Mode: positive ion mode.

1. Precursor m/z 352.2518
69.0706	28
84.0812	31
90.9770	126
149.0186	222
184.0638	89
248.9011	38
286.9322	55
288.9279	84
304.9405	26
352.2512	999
Fragments with one fitting formula: 84.0812 C5H10N+. Retention 654 s.

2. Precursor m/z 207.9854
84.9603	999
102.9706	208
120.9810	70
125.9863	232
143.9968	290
Reads as inorganic or metal-containing ion. Retention 655 s.

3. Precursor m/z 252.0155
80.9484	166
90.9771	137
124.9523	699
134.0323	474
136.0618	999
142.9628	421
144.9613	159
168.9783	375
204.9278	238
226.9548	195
Not annotated. Retention 656 s.

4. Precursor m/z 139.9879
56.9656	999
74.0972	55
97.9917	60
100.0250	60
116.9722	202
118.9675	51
Reads as inorganic or metal-containing ion. Retention 657 s.

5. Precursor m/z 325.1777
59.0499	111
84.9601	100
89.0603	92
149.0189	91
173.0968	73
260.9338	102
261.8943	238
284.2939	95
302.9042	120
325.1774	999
Fragments with one fitting formula: 89.0603 C4H9O2+. Commonly read as 89.0603 (polyethylene glycol unit), though other structures fit. Retention 657 s.

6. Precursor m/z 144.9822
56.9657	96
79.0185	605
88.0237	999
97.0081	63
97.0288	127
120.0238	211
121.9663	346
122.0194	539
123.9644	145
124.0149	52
No confident match or formula. Retention 658 s.

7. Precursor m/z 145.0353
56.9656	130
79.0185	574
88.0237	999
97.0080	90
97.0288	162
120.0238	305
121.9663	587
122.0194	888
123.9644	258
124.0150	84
No confident match or formula. Retention 659 s.

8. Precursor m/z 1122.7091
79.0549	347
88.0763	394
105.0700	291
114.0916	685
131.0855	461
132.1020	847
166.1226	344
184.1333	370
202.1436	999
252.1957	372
Fragments with one fitting formula: 132.1020 C6H14NO2+, 131.0855 C10H11+, 114.0916 C6H12NO+, 88.0763 C4H10NO+, 79.0549 C6H7+. Retention 662 s.

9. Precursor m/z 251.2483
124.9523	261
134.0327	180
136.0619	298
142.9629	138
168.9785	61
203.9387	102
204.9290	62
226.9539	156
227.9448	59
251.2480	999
No confident match or formula. Retention 663 s.

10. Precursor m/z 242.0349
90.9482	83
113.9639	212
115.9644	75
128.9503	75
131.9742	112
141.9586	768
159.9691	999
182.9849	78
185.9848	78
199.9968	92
Reads as inorganic or metal-containing ion. Retention 665 s.

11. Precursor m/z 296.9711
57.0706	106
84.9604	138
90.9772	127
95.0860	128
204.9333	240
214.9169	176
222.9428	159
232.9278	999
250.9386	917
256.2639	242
Fragments with one fitting formula: 95.0860 C7H11+. Retention 668 s.

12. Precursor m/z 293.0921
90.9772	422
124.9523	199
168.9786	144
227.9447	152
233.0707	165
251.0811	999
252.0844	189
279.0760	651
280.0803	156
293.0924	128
Mass differences fit C2H2O to 251.0811, C2H4O2 to 233.0707. Likely formula C17H12N2O3 ([M+H]+, ion C17H13N2O3+). Retention 668 s.

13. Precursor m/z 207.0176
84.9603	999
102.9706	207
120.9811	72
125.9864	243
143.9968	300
Reads as inorganic or metal-containing ion. Retention 669 s.

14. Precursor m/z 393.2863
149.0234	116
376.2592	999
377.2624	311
Mass differences fit NH3 to 376.2592. Best ion formula, uncertain: C21H37N4O3+. Retention 670 s.
Ranked candidates for C21H33N3O3 [M+NH4]+: CC(C)(C)C(=O)Nc1cc(NC(=O)C(C)(C)C)cc(NC(=O)C(C)(C)C)c1 0.25; none of these 0.75

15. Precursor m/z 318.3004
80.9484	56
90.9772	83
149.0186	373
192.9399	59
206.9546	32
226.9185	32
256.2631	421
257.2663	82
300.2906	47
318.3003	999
Mass differences fit H2O to 300.2906. Peaks explained: 300.2906 C18H38NO2+, 256.2631 C16H34NO+. Likely formula C18H39NO3 ([M+H]+, ion C18H40NO3+). Retention 671 s.

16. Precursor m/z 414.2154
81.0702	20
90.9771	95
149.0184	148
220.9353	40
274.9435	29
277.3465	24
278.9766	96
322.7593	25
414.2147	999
Best ion formula, uncertain: C21H33KN3O3+. Another ion of the same compound would help confirm this. Retention 675 s.

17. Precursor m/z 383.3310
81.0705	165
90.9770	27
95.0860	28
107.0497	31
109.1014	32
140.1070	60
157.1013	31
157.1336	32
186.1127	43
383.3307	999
Fragments: 157.1013 C12H13+, 109.1014 C8H13+, 107.0497 C7H7O+, 81.0705 C6H9+. Likely formula C27H42O ([M+H]+, ion C27H43O+). Class: Steroids and steroid derivatives. Retention 676 s.
Ranked candidates: CC(C)CCCC(C)C1CCC2C3C(C=O)=C4C=CCCC4(C)C3CCC12C as [M+H]+ 0.05; alfacalcidol, C=C1C(=CC=C2CCCC3(C)C2CCC3C(C)CCCC(C)C)CC(O)CC1O as [M+H-H2O]+ 0.04; 4beta,7alpha-dihydroxycholesterol, CC(C)CCCC(C)C1CCC2C3C(O)C=C4C(O)C(O)CCC4(C)C3CCC12C as [M+H-2H2O]+ 0.04; none of these 0.87

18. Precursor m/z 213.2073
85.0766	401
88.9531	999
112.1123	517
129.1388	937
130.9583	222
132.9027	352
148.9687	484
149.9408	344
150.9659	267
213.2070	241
Best ion formula, uncertain: C11H25N4+. The call may need more than this one scan. Some main peaks are unassigned, so the spectrum may be mixed. Retention 676 s.

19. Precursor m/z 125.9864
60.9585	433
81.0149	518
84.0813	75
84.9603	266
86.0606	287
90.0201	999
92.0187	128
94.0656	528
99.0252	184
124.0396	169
Unassigned. Retention 676 s.

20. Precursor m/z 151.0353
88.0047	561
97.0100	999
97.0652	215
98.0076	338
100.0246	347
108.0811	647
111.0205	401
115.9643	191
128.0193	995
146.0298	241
No annotation. Retention 677 s.

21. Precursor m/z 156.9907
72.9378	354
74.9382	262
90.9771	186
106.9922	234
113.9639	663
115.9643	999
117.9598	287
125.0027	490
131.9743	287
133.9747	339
Reads as inorganic or metal-containing ion. Retention 678 s.

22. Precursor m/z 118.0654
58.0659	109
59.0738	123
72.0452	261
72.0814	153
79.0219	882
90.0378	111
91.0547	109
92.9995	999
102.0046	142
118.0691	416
Mass differences fit HCN to 91.0547. Best ion formula, uncertain: C8H8N+. Another ion of the same compound would help confirm this. Some main peaks are unassigned, so the spectrum may be mixed. Retention 678 s.

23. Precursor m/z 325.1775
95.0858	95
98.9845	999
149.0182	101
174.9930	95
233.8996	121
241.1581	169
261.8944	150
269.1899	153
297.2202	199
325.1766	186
Fragments with one fitting formula: 95.0858 C7H11+. Retention 679 s.

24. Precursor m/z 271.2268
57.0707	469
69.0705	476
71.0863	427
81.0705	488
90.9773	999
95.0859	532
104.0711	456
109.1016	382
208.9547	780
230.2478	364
Fragments: 95.0859 C7H11+, 81.0705 C6H9+, 69.0705 C5H9+. Best ion formula, uncertain: C16H31O3+. Retention 679 s.

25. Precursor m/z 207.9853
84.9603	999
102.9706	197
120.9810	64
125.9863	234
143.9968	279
Reads as inorganic or metal-containing ion. Retention 679 s.

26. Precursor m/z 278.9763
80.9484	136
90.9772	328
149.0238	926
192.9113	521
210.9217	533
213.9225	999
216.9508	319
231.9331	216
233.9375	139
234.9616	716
Reads as inorganic or metal-containing ion. Retention 680 s.

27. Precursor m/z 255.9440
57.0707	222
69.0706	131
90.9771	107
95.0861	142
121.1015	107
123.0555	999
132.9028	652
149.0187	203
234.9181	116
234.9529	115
Not annotated. Retention 680 s.

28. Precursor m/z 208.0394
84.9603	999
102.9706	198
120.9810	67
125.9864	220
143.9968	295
Likely calcium adduct ion: CaC7H10N3O2+. Retention 681 s.

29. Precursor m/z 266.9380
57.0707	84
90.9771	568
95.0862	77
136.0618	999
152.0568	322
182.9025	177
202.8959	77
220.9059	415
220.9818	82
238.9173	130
Unknown. Retention 682 s.

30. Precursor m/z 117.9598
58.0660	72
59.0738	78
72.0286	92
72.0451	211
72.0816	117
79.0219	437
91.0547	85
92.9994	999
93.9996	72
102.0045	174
No annotation. Retention 682 s.

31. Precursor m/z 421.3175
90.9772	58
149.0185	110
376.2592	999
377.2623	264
Mass differences fit C2H7N to 376.2592. Formula candidates: C23H41N4O3+, score 0.17. Retention 684 s.

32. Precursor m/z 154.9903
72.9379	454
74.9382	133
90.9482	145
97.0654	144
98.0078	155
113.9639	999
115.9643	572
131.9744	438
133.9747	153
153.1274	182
Reads as inorganic or metal-containing ion. Retention 684 s.

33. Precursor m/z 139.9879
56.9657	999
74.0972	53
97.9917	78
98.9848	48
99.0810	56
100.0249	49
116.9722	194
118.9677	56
Reads as inorganic or metal-containing ion. Retention 684 s.

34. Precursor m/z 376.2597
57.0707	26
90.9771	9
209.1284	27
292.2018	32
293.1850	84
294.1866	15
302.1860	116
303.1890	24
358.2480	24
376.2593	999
Tentatively CC(C)(C)C(=O)Nc1cc(NC(=O)C(C)(C)C)cc(NC(=O)C(C)(C)C)c1 or a related isomer (C21H33N3O3, [M+H]+). Class: Benzene and substituted derivatives. Retention 685 s.
Ranked candidates for C21H33N3O3 [M+H]+: CC(C)(C)C(=O)Nc1cc(NC(=O)C(C)(C)C)cc(NC(=O)C(C)(C)C)c1 0.45; none of these 0.55

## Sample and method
Organism or sample type: Streptomyces nojiriensis
Instrument: Q Exactive HF
Study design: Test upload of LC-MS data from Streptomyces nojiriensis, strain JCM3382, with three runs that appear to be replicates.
Sample metadata: strain: JCM3382
Study: Test upload 20210730 test Data set
Tags: none
Accession: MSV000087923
